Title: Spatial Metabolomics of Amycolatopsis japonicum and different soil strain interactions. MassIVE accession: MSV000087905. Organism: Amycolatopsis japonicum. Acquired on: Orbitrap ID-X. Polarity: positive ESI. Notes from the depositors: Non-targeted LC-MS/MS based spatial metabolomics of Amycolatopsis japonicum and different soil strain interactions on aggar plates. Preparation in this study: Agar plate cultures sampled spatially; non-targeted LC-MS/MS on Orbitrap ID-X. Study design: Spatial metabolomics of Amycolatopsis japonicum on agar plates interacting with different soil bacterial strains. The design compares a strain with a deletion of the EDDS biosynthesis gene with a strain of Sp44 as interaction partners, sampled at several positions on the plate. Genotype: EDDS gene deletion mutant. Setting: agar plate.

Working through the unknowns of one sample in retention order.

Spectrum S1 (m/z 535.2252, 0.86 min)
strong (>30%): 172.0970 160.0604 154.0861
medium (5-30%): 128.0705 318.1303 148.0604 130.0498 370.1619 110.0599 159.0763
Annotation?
Low-mass fragments fit 172.0970 C8H14NO3+, 160.0604 C6H10NO4+, 159.0763 C6H11N2O3+, 154.0861 C8H12NO2+, 148.0604 C5H10NO4+, 130.0498 C5H8NO3+, 128.0705 C6H10NO2+, 110.0599 C6H8NO+. Formula candidates: C21H35N4O12+, score 0.17.

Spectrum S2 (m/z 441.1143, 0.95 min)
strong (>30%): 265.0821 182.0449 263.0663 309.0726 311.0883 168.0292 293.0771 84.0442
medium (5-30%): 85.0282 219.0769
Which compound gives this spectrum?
Neutral losses: C5H8O4 to 309.0726, C6H8O6 to 265.0821. Low-mass fragments fit 85.0282 C4H5O2+, 84.0442 C4H6NO+. Possible markers: 84.0442 (glutamate or glutamine fragment).

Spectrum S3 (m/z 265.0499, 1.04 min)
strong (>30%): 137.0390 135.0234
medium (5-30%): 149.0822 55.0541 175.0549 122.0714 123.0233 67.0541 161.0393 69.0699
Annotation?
Low-mass fragments fit 149.0822 C7H9N4+, 122.0714 C6H8N3+, 69.0699 C5H9+, 67.0541 C5H7+, 55.0541 C4H7+.

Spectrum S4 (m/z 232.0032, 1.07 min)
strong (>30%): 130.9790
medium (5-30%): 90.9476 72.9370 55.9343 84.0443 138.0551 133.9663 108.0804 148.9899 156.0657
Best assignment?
Low-mass fragments fit 84.0443 C4H6NO+. Possible markers: 84.0443 (glutamate or glutamine fragment).

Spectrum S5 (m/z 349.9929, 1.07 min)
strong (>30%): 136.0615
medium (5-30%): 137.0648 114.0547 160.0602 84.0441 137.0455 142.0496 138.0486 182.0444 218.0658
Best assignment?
Low-mass fragments fit 142.0496 C6H8NO3+, 137.0455 C5H5N4O+, 136.0615 C5H6N5+, 114.0547 C5H8NO2+, 84.0441 C4H6NO+. Possible markers: 136.0615 (protonated adenine).

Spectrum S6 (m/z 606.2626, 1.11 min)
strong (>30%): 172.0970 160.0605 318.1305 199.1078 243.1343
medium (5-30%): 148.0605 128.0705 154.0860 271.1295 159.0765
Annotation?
Low-mass fragments fit 172.0970 C8H14NO3+, 160.0605 C6H10NO4+, 159.0765 C6H11N2O3+, 154.0860 C8H12NO2+, 148.0605 C5H10NO4+, 128.0705 C6H10NO2+. Formula candidates: C24H40N5O13+, score 0.31.

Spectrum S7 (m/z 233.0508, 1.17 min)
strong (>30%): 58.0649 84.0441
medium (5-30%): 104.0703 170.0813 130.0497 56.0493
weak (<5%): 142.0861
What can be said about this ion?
Formula candidates: C8H14N2O2PS+, score 0.14.

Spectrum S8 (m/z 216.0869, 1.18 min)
strong (>30%): 84.0447 [C4H6NO+] 170.0825 58.0653 [C3H8N+] 71.0493 [C4H7O+]
medium (5-30%): 130.0503 [C5H8NO3+ (loss of C4H6O2)] 84.0810 [C5H10N+] 55.9346 70.0652 [C4H8N+] 68.0496 [C4H6N+] 96.0449 [C5H6NO+]
What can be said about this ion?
Ion C9H14NO5+, likely [M+H]+ of C9H13NO5; structure open. (p = 0.84)

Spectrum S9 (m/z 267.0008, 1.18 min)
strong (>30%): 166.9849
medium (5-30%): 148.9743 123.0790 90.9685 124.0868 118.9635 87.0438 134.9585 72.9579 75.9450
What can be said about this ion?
Neutral losses: C5H8O4 to 134.9585, C6H8O6 to 90.9685. Low-mass fragments fit 87.0438 C4H7O2+.

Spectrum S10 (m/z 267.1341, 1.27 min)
strong (>30%): 87.0438 [C4H7O2+] 163.0867 [C9H11N2O+]
medium (5-30%): 135.0917 [C8H11N2+] 181.0975 [C9H13N2O2+ (loss of C4H6O2)] 137.0710 [C7H9N2O+] 85.0282 [C4H5O2+] 267.1346 [precursor]
weak (<5%): 123.0792 124.0869
Identity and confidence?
Ion C13H19N2O4+, likely [M+H]+ of C13H18N2O4; structure open. A better scan would help confirm this. (p = 0.71)

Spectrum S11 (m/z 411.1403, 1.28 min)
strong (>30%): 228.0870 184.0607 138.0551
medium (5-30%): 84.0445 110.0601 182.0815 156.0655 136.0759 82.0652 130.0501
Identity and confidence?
Formula candidates: C18H23N2O9+, score 0.71. Top candidate: [M+H]+ of C18H22N2O9. Assuming C18H23N2O9+: main product ions: 228.0870 C10H14NO5+, 184.0607 C8H10NO4+, 182.0815 C9H12NO3+, 156.0655 C7H10NO3+, 138.0551 C7H8NO2+, 136.0759 C8H10NO+, 130.0501 C5H8NO3+, 110.0601 C6H8NO+, 84.0445 C4H6NO+, 82.0652 C5H8N+.

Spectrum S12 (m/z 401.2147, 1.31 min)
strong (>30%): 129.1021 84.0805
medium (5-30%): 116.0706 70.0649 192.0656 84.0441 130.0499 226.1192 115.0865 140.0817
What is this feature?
Low-mass fragments fit 140.0817 C6H10N3O+, 130.0499 C5H8NO3+, 129.1021 C6H13N2O+, 116.0706 C5H10NO2+, 115.0865 C5H11N2O+, 84.0805 C5H10N+, 84.0441 C4H6NO+, 70.0649 C4H8N+. Possible markers: 84.0805 (lysine or pipecolate immonium), 70.0649 (proline immonium). Formula candidates: C16H29N6O6+, score 0.33.

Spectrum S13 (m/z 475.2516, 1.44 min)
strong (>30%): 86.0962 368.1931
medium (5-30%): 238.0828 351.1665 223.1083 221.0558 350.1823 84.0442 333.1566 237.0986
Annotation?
Low-mass fragments fit 86.0962 C5H12N+, 84.0442 C4H6NO+. Possible markers: 86.0962 (leucine or isoleucine immonium), 84.0442 (glutamate or glutamine fragment).

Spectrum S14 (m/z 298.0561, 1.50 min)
strong (>30%): 168.0291 [C7H6NO4+] 85.0281 [C4H5O2+] 140.0342 [C6H6NO3+] 122.0599 [C7H8NO+] 252.0867
medium (5-30%): 57.0333 [C3H5O+] 84.0442 [C4H6NO+] 131.0336 [C5H7O4+] 136.0620 206.0810
What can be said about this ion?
Best ion formula, uncertain: C12H12NO8+. (p = 0.61)

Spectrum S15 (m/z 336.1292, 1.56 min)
strong (>30%): 101.0603 [C5H9O2+] 130.0508 148.0614 69.0338 [C4H5O+] 84.0448 [C4H6NO+]
medium (5-30%): 59.0494 [C3H7O+] 102.0555 [C4H8NO2+] 128.0712 [C6H10NO2+] 85.0289 [C4H5O2+] 290.1229 [C12H20NO7+ (loss of CH2O2)]
Best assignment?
Best ion formula, uncertain: C13H22NO9+. This ion alone may not settle the call. (p = 0.61)

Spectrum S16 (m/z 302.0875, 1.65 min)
strong (>30%): 238.0718 84.0442 [C4H6NO+] 85.0283 [C4H5O2+] 108.0444 [C6H6NO+] 192.0660 [C10H10NO3+] 168.0658 [C8H10NO3+] 126.0550 [C6H8NO2+]
medium (5-30%): 256.0820 [C11H14NO6+ (loss of CH2O2)] 164.0705 [C9H10NO2+] 122.0602 [C7H8NO+]
Annotation?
Ion C12H16NO8+, likely [M+H]+ of C12H15NO8; structure open. Likely class: Carboxylic acids and derivatives. (p = 0.94)

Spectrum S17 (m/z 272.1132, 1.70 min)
strong (>30%): 141.9992 123.9884 [CH2NO6+] 124.0756 [C7H10NO+] 62.0057 84.0441 [C4H6NO+] 162.0552 [C9H8NO2+] 180.0658 [C9H10NO3+ (loss of C3H8O3)]
medium (5-30%): 85.0282 [C4H5O2+] 97.0646 [C6H9O+] 208.0605 [C10H10NO4+ (loss of C2H8O2)]
Identity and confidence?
Best ion formula, uncertain: C12H18NO6+. (p = 0.59)

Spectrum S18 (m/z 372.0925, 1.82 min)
strong (>30%): 226.0717 [C10H12NO5+]
medium (5-30%): 96.0443 [C5H6NO+] 180.0660 [C9H10NO3+] 85.0283 [C4H5O2+] 84.0443 [C4H6NO+] 134.0602 [C8H8NO+] 250.0718 162.0548 [C9H8NO2+] 130.0499 [C5H8NO3+] 218.0816 [C12H12NO3+]
Best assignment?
Best ion formula, uncertain: C15H18NO10+. This ion alone may not settle the call. (p = 0.60)

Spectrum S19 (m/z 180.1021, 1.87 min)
strong (>30%): 154.0499 108.0443 [C6H6NO+ (loss of C4H8O)] 136.1033 134.0965 [C9H12N+ (loss of CH2O2)] 80.0494 [C5H6N+] 136.0757 [C8H10NO+ (loss of C2H4O)] 53.0385 [C4H5+]
medium (5-30%): 70.0286 [C3H4NO+] 126.0549 [C6H8NO2+ (loss of C4H6)] 136.0392 [C7H6NO2+ (loss of C3H8)]
Best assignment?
Ion C10H14NO2+, likely [M+H]+ of C10H13NO2; structure open. (p = 0.85).
Structure candidates for C10H13NO2 [M+H]+, most likely first: fusaric acid, CCCCc1ccc(C(=O)O)nc1 (0.15); other (0.85)

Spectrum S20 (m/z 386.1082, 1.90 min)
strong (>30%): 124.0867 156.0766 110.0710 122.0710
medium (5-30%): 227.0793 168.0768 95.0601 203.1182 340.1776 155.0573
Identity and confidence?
Best ion formula, uncertain: C16H20NO10+. A better scan would help confirm this. Some main peaks are unassigned, so the spectrum may be mixed.

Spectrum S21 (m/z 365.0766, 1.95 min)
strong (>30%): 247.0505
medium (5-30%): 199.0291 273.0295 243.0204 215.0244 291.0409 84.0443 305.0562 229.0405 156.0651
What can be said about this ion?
Low-mass fragments fit 156.0651 C7H10NO3+, 84.0443 C4H6NO+.

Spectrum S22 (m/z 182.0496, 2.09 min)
strong (>30%): 134.0461 [C5H4N5+ (loss of CH4S)] 182.0497 [precursor] 154.0500
medium (5-30%): 136.0758 108.0441 80.0493 122.0600 94.0651 164.0711 108.0808
Best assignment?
Tentatively 6-Methylthioguanine, CSc1nc(N)nc2[nH]cnc12 (C6H7N5S, [M+H]+). Likely class: Imidazopyrimidines. (p = 0.58).
Structure candidates for C6H7N5S [M+H]+, most likely first: 6-Methylthioguanine, CSc1nc(N)nc2[nH]cnc12 (0.58); other (0.42)

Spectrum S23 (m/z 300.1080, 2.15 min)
strong (>30%): 129.1021 84.0805 [C5H10N+] 130.0498 [C5H8NO3+]
medium (5-30%): 84.0442 [C4H6NO+] 195.1129 254.1022 [C12H16NO5+ (loss of CH2O2)] 116.0707 [C5H10NO2+] 208.0974 [C11H14NO3+ (loss of C2H4O4)] 85.0282 [C4H5O2+] 124.0755 [C7H10NO+]
Identity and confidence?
Best ion formula, uncertain: C13H18NO7+. (p = 0.81)

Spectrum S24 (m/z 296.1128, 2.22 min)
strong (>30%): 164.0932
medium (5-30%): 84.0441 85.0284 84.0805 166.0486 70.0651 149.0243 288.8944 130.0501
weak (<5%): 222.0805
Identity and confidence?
Best ion formula, uncertain: C14H18NO6+. This ion alone may not settle the call.

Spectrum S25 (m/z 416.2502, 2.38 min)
strong (>30%): 124.0867 [C6H10N3+] 134.0963 [C9H12N+] 156.0766 [C6H10N3O2+] 110.0710 [C5H8N3+] 147.0764 [C5H11N2O3+]
medium (5-30%): 72.0805 [C4H10N+] 146.0964 [C10H12N+] 130.0498 [C5H8NO3+] 148.1120 [C10H14N+] 95.0601 [C5H7N2+]
Annotation?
Best ion formula, uncertain: C18H34N5O6+. The call may need more than this one scan. (p = 0.66)

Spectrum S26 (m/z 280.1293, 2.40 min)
strong (>30%): 218.0926 [C11H12N3O2+ (loss of C2H6O2)] 190.0975 [C10H12N3O+ (loss of C3H6O3)] 87.0438 [C4H7O2+]
medium (5-30%): 264.0978 [C12H14N3O4+ (loss of CH4)] 134.0963 [C9H12N+] 69.0332 [C4H5O+] 196.0716 [C8H10N3O3+ (loss of C5H8O)] 85.0282 [C4H5O2+] 150.0663 [C7H8N3O+] 84.0806 [C5H10N+]
What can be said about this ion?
Best ion formula, uncertain: C13H18N3O4+. (p = 0.61)

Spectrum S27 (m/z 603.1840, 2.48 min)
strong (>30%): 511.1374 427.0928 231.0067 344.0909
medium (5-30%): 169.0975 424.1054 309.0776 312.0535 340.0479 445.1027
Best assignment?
Low-mass fragments fit 169.0975 C8H13N2O2+.

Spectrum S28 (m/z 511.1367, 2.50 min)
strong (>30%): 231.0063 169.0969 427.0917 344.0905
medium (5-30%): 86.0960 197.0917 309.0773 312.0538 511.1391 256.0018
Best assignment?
Low-mass fragments fit 169.0969 C8H13N2O2+, 86.0960 C5H12N+. Possible markers: 86.0960 (leucine or isoleucine immonium).

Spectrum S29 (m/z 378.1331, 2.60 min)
strong (>30%): 150.0593 133.0326 [C5H9O2S+] 168.0668 216.0710 [C12H12N2S+•] 104.0534 [C4H10NS+] 84.0447 [C4H6NO+] 130.0506 [C5H8NO3+]
medium (5-30%): 102.0555 [C4H8NO2+] 100.0397 [C4H6NO2+] 122.0607 [C7H8NO+]
What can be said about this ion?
Ion C14H24N3O7S+, likely [M+H]+ of C14H23N3O7S; structure open. (p = 0.98).
Structure candidates for C14H23N3O7S [M+H]+, most likely first: CSCCC(NC(=O)CCC(NC(=O)CNC(C)=O)C(=O)O)C(=O)O (in silico) (0.19); other (0.81)

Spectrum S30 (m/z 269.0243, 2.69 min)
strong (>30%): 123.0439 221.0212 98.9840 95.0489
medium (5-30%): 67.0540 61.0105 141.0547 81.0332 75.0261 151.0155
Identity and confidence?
Neutral losses: CH4S to 221.0212. Low-mass fragments fit 123.0439 C7H7O2+, 95.0489 C6H7O+, 81.0332 C5H5O+, 67.0540 C5H7+. Formula candidates: C8H14O6PS+, score 0.18.

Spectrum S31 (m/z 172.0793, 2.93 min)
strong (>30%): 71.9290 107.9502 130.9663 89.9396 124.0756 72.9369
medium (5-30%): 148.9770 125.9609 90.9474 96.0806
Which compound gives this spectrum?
Neutral losses: CH4S to 124.0756. Low-mass fragments fit 124.0756 C7H10NO+, 96.0806 C6H10N+.

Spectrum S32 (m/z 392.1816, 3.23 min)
strong (>30%): 136.0758 [C8H10NO+] 116.0706 [C5H10NO2+]
medium (5-30%): 70.0650 [C4H8N+] 149.0236 [C8H5O3+]
weak (<5%): 150.0264 279.1335 [C14H19N2O4+]
Which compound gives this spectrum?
Best ion formula, uncertain: C19H26N3O6+. (p = 0.52)

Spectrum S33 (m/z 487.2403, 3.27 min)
strong (>30%): 70.0649 [C4H8N+] 243.1346 [C11H19N2O4+] 102.0548 [C4H8NO2+] 84.0442 [C4H6NO+] 209.0925 [C10H13N2O3+] 181.0972 [C9H13N2O2+] 197.1283 [C10H17N2O2+]
medium (5-30%): 86.0962 [C5H12N+] 338.1355 199.1083 [C9H15N2O3+]
Best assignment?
Best ion formula, uncertain: C21H35N4O9+. (p = 0.80)

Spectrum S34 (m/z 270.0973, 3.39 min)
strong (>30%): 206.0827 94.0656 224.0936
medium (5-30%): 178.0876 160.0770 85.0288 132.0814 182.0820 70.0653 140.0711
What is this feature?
Best ion formula, uncertain: C12H16NO6+. This ion alone may not settle the call.
